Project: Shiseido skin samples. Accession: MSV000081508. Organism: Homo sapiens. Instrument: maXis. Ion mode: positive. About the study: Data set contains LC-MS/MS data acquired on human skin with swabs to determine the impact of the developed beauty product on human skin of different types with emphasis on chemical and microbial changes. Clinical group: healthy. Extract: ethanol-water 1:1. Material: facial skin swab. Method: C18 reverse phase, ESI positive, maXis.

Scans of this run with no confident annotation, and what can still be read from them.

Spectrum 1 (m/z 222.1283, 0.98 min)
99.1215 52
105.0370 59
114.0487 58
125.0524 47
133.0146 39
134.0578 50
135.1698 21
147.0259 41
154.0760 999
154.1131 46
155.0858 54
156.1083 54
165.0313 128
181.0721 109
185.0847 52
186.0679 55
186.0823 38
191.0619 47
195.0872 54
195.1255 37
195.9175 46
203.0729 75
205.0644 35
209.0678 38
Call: Formula candidates: C16H16N+ (22% of fragment height).

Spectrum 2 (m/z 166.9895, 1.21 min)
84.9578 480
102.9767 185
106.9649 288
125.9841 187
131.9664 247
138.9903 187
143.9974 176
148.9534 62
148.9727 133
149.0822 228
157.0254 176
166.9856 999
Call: Likely inorganic or metal-containing ion. A better scan would help confirm this. Estimated probability 0.74.

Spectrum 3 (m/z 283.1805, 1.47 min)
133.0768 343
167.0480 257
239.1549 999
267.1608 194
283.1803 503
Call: Peaks explained: 239.1549 C16H19N2+, 133.0768 C8H9N2+. Likely formula C18H22N2O ([M+H]+, ion C18H23N2O+). Estimated probability 0.81.
Chance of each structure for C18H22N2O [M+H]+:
  c1ccc2c(N3CCOCC3)c3c(nc2c1)CCCCC3, p=10%
  none of these, p=90%

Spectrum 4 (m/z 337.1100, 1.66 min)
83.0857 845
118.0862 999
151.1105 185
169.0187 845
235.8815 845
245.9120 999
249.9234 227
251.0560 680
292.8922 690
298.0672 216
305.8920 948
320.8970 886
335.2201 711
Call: Low-mass fragments fit 118.0862 C5H12NO2+, 83.0857 C6H11+.

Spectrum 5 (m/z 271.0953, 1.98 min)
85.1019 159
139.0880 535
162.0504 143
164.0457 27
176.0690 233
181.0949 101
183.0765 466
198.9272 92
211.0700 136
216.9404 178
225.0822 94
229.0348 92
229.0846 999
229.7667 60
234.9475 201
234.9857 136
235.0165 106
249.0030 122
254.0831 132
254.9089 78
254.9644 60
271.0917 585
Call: Mass differences fit C2H2O to 229.0846. Best ion formula, uncertain: C11H15N2O6+. A better scan would help confirm this. Estimated probability 0.78.

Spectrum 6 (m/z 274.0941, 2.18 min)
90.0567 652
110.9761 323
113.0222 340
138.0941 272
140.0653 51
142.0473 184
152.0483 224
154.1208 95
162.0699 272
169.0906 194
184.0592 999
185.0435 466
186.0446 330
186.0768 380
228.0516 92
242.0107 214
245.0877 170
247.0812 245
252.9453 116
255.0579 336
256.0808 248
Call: Mass differences fit HCN to 247.0812. Low-mass fragments fit 90.0567 C3H8NO2+.

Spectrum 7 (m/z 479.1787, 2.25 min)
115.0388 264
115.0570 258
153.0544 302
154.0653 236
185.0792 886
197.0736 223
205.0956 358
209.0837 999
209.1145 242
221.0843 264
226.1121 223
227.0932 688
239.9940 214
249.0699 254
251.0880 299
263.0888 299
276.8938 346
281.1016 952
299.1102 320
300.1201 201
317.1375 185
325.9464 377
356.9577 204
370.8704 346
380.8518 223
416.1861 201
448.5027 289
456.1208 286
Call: Best ion formula, uncertain: C20H31O13+.

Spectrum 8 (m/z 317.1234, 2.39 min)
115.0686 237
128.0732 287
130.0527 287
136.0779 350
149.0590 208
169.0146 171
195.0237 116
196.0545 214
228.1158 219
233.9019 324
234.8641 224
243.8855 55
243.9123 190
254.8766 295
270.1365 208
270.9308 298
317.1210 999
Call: Best ion formula, uncertain: C14H21O8+. A better scan would help confirm this. Much of the strong signal is not assigned to this ion.
